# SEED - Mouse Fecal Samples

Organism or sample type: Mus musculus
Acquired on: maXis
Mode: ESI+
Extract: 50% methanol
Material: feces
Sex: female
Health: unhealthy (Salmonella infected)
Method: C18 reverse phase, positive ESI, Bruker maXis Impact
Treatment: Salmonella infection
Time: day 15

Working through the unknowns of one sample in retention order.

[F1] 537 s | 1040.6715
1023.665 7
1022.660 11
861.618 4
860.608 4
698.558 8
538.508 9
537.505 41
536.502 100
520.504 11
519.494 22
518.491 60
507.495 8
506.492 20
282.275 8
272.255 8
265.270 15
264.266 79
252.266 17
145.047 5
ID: Ion formula probably C52H98NO19+. Confidence 0.59.
Peak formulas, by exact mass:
  m/z 145.047 C6H9O4+
  m/z 252.266 C17H34N+
  m/z 264.266 C18H34N+
  m/z 272.255 C16H34NO2+
  m/z 282.275 C18H36NO+
  m/z 506.492 C33H64NO2+
  m/z 518.491 C34H64NO2+
  m/z 698.558 C40H76NO8+
  m/z 860.608 C46H86NO13+
  m/z 861.618 C47H89O13+
  m/z 1022.660 C52H96NO18+ loss of H2O

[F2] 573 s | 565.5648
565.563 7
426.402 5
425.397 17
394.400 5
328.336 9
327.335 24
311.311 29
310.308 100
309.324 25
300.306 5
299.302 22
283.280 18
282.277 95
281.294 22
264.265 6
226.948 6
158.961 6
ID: Likely N-[2-(hexadecanoylamino)ethyl]octadecanamide, CCCCCCCCCCCCCCCCCC(=O)NCCNC(=O)CCCCCCCCCCCCCCC or a close isomer (C36H72N2O2, [M+H]+). Confidence 0.72.
Peak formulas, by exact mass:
  m/z 264.265 C18H34N+
  m/z 281.294 C18H37N2+
  m/z 282.277 C18H36NO+
  m/z 299.302 C18H39N2O+
  m/z 309.324 C20H41N2+
  m/z 310.308 C20H40NO+
  m/z 327.335 C20H43N2O+
  m/z 394.400 C26H52NO+
  m/z 565.563 precursor
Possible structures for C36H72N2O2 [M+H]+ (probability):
  N-[2-(hexadecanoylamino)ethyl]octadecanamide, CCCCCCCCCCCCCCCCCC(=O)NCCNC(=O)CCCCCCCCCCCCCCC (0.72)
  other (0.28)

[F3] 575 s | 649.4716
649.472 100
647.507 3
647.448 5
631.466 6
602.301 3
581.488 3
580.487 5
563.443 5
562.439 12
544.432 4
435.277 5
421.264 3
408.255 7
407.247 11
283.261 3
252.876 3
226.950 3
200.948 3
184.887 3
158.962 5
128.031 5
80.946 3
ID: C35H66N2NaO7+; most likely C35H66N2O7 as [M+Na]+. No structure assigned. Class: Carboxylic acids and derivatives. This scan alone may not settle the call. Confidence 0.92.
Peak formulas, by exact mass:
  m/z 128.031 C3H7NNaO3+
  m/z 283.261 C18H35O2+
  m/z 407.247 C20H36N2NaO5+
  m/z 421.264 C21H38N2NaO5+
  m/z 435.277 C22H40N2NaO5+
  m/z 580.487 C35H66NO5+ loss of NNaO2
  m/z 631.466 C35H64N2NaO6+ loss of H2O
  m/z 649.472 precursor
Possible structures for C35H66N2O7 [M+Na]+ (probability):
  CCCCCCCCCCCCCCC(=O)OC(CCCCCCC)CCCCCCC(=O)NCC(=O)NC(CO)C(=O)O (0.08)
  CC(C)CCCCCCCCCCCC(=O)OC(CCCCCCCCCC(C)C)CC(=O)NCC(=O)NC(CO)C(=O)O (in silico) (0.06)
  NAGlySer 14:0/16:0, CCCCCCCCCCCCCC(=O)OC(CCCCCCCC)CCCCCCC(=O)NCC(=O)NC(CO)C(=O)O (0.06)
  CC(C)CCCCCCCCCCC(=O)OC(CCCCCCCCCCC(C)C)CC(=O)NCC(=O)NC(CO)C(=O)O (in silico) (0.04)
  other (0.76)

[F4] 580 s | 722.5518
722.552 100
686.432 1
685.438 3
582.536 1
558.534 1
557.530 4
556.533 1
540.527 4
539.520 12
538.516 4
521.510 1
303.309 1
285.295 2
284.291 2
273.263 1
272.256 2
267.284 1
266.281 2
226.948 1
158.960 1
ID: Ion formula probably C42H76NO8+.
Peak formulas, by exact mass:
  m/z 266.281 C18H36N+
  m/z 272.256 C16H34NO2+
  m/z 284.291 C18H38NO+
  m/z 538.516 C34H68NO3+
  m/z 540.527 C34H70NO3+
  m/z 557.530 C38H69O2+
  m/z 582.536 C36H72NO4+
  m/z 722.552 precursor

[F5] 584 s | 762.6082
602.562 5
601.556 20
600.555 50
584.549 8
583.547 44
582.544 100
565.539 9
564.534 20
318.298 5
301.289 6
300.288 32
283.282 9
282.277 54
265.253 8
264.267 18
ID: C42H84NO10+; most likely C42H83NO10 as [M+H]+. No structure assigned. Class: Sphingolipids. This scan alone may not settle the call. Confidence 0.89.
Peak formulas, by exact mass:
  m/z 264.267 C18H34N+
  m/z 265.253 C18H33O+
  m/z 282.277 C18H36NO+
  m/z 300.288 C18H38NO2+
  m/z 318.298 C18H40NO3+
  m/z 564.534 C36H70NO3+
  m/z 582.544 C36H72NO4+
  m/z 600.555 C36H74NO5+

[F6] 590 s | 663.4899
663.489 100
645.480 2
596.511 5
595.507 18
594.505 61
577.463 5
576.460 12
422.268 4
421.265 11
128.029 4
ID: [M+Na]+ of C36H68N2O7; a weak lead is Topostin D (D640), CCCCCCCCCCCCCC(CC(=O)NCC(=O)NC(CO)C(=O)O)OC(=O)CCCCCCCCCCCC(C)C or something close to it. Class: Carboxylic acids and derivatives. Confidence 0.52.
Peak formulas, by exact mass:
  m/z 128.029 C3H7NNaO3+
  m/z 421.265 C21H38N2NaO5+
  m/z 594.505 C36H68NO5+ loss of NNaO2
  m/z 645.480 C36H66N2NaO6+ loss of H2O
Possible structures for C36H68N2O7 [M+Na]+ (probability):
  CC(C)CCCCCCCCCCCC(=O)OC(CCCCCCCCCCC(C)C)CC(=O)NCC(=O)NC(CO)C(=O)O (0.30)
  Topostin D (D640), CCCCCCCCCCCCCC(CC(=O)NCC(=O)NC(CO)C(=O)O)OC(=O)CCCCCCCCCCCC(C)C (0.16)
  NAGlySer 15:0/16:0, CCCCCCCCCCCCCCC(=O)OC(CCCCCCCC)CCCCCCC(=O)NCC(=O)NC(CO)C(=O)O (0.08)
  CC(C)CCCCCCCCCCCC(CC(=O)NCC(=O)NC(CO)C(=O)O)OC(=O)CCCCCCCCCCC(C)C (in silico) (0.03)
  other (0.43)

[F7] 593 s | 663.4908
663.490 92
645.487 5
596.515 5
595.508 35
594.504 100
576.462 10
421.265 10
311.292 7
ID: [M+Na]+ of C36H68N2O7; a weak lead is Topostin D (D640), CCCCCCCCCCCCCC(CC(=O)NCC(=O)NC(CO)C(=O)O)OC(=O)CCCCCCCCCCCC(C)C or something close to it. Class: Carboxylic acids and derivatives. Confidence 0.52.
Peak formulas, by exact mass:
  m/z 311.292 C20H39O2+
  m/z 421.265 C21H38N2NaO5+
  m/z 594.504 C36H68NO5+ loss of NNaO2
  m/z 663.490 precursor
Possible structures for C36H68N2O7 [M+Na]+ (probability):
  CC(C)CCCCCCCCCCCC(=O)OC(CCCCCCCCCCC(C)C)CC(=O)NCC(=O)NC(CO)C(=O)O (0.30)
  Topostin D (D640), CCCCCCCCCCCCCC(CC(=O)NCC(=O)NC(CO)C(=O)O)OC(=O)CCCCCCCCCCCC(C)C (0.16)
  NAGlySer 15:0/16:0, CCCCCCCCCCCCCCC(=O)OC(CCCCCCCC)CCCCCCC(=O)NCC(=O)NC(CO)C(=O)O (0.08)
  CC(C)CCCCCCCCCCCC(CC(=O)NCC(=O)NC(CO)C(=O)O)OC(=O)CCCCCCCCCCC(C)C (in silico) (0.03)
  other (0.43)

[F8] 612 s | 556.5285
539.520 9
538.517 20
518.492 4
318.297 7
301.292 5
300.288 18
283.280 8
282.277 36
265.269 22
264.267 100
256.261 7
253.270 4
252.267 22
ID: Tentatively the lipid Cer 34:0;O3 (C34H69NO4, [M+H]+). Confidence 0.59.
Peak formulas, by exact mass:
  m/z 252.267 C17H34N+
  m/z 256.261 C16H34NO+
  m/z 264.267 C18H34N+
  m/z 282.277 C18H36NO+
  m/z 300.288 C18H38NO2+
  m/z 318.297 C18H40NO3+
  m/z 538.517 C34H68NO3+ loss of H2O

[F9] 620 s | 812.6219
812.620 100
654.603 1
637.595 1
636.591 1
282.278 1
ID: Likely the lipid HexCer 38:0;O4 (C44H87NO10, [M+Na]+). Another ion of the same compound would help confirm this. Confidence 0.88.
Peak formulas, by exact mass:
  m/z 282.278 C18H36NO+
  m/z 812.620 precursor

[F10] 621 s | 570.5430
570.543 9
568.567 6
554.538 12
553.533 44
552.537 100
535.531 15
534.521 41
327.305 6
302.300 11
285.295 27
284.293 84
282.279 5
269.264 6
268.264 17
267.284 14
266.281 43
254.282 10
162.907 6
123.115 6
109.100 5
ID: Tentatively the lipid Cer 35:0;O3 (C35H71NO4, [M+H]+). Confidence 0.52.
Peak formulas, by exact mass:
  m/z 109.100 C8H13+
  m/z 123.115 C9H15+
  m/z 254.282 C17H36N+
  m/z 266.281 C18H36N+
  m/z 268.264 C17H34NO+
  m/z 282.279 C18H36NO+
  m/z 284.293 C18H38NO+
  m/z 302.300 C18H40NO2+
  m/z 534.521 C35H68NO2+ loss of 2 H2O
  m/z 552.537 C35H70NO3+ loss of H2O
  m/z 570.543 precursor

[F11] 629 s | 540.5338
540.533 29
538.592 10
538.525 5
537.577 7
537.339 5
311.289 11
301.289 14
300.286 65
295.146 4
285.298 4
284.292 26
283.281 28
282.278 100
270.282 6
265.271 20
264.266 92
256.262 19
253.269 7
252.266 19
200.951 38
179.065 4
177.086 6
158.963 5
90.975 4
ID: C34H70NO3+; most likely C34H69NO3 as [M+H]+. No structure assigned. Confidence 0.71.
Peak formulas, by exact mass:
  m/z 252.266 C17H34N+
  m/z 256.262 C16H34NO+
  m/z 264.266 C18H34N+
  m/z 282.278 C18H36NO+
  m/z 284.292 C18H38NO+
  m/z 300.286 C18H38NO2+
  m/z 311.289 C20H39O2+
  m/z 540.533 precursor

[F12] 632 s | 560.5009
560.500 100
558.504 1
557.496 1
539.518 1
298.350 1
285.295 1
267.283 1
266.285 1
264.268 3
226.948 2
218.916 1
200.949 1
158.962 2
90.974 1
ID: Ion formula probably C36H66NO3+. This scan alone may not settle the call.

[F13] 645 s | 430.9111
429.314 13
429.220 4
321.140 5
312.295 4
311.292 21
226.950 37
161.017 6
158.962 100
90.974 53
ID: Likely salt cluster ion: C6H6O12Na7+. Confidence 0.84.

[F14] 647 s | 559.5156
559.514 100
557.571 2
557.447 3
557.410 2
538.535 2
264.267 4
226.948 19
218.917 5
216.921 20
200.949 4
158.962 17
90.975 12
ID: Reads as inorganic or metal-containing ion. Confidence 0.80.

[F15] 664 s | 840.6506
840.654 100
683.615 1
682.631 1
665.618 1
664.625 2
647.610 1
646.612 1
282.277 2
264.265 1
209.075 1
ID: Tentatively the lipid HexCer 42:3;O4 (C48H89NO10, [M+H]+). This scan alone may not settle the call. Confidence 0.67.
Peak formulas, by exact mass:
  m/z 264.265 C18H34N+
  m/z 282.277 C18H36NO+
  m/z 646.612 C42H80NO3+
  m/z 647.610 C46H79O+
  m/z 664.625 C42H82NO4+
  m/z 665.618 C46H81O2+
  m/z 682.631 C42H84NO5+
  m/z 683.615 C42H83O6+
  m/z 840.654 precursor
